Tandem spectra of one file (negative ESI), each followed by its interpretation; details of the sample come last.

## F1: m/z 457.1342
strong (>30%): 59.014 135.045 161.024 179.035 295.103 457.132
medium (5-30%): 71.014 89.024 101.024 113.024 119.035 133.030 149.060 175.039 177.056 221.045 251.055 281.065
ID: Precursor loses C12H20O10 to 133.030. By mass alone: 101.024 C4H5O3-, 89.024 C3H5O3-, 71.014 C3H3O2-, 59.014 C2H3O2-. Often a marker: 89.024 (lactate); isomers are possible. Candidate ion formulas, none certain: C14H26N4O11P- (97% of fragment height). CE 27.5.

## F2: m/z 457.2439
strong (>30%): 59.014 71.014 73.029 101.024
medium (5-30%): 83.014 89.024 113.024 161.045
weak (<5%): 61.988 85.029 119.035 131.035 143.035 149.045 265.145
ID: Likely formula C23H38O9 ([M-H]-, ion C23H37O9-). Estimated probability 0.78. CE 27.5.
Peak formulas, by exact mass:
- 161.045 = C6H9O5-
- 113.024 = C5H5O3-
- 101.024 = C4H5O3-
- 89.024 = C3H5O3-
- 85.029 = C4H5O2-
- 83.014 = C4H3O2-
- 73.029 = C3H5O2-
- 71.014 = C3H3O2-
- 59.014 = C2H3O2-

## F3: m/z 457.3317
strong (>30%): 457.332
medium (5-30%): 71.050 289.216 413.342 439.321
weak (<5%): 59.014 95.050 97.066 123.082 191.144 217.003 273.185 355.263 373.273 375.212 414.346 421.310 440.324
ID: Ion formula C29H45O4-; adduct and structure open. CE 27.5.

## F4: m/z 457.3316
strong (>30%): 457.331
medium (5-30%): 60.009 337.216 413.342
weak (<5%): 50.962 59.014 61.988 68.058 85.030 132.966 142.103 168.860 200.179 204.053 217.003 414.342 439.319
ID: Precursor loses CO2 to 413.342. By mass alone: 85.030 C4H5O2-, 59.014 C2H3O2-. CE 27.5.

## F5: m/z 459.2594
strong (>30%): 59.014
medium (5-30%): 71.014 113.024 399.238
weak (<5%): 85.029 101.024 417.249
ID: Likely formula C23H40O9 ([M-H]-, ion C23H39O9-). Estimated probability 0.74. CE 27.5.
Peak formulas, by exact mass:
- 113.024 = C5H5O3-
- 85.029 = C4H5O2-
- 71.014 = C3H3O2-
- 59.014 = C2H3O2-

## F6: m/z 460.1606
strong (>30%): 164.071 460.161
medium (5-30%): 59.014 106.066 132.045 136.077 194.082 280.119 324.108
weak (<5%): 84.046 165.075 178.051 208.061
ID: By mass alone: 132.045 C8H6NO-, 106.066 C7H8N-, 59.014 C2H3O2-. CE 27.5.

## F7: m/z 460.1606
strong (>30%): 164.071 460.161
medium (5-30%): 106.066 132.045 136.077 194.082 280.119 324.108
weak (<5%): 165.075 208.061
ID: By mass alone: 136.077 C8H10NO-, 132.045 C8H6NO-, 106.066 C7H8N-. CE 27.5.

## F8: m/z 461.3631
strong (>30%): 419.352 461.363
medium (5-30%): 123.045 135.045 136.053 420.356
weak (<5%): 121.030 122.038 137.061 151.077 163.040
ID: Ion formula C29H49O4-; adduct and structure open. CE 27.5.

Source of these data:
Organism listed for the study: Osmanthus fragrans
Acquired on: Q Exactive
Dataset: Reference metabolome of Osmanthus fragrans, several tissues, redundant spectra removed
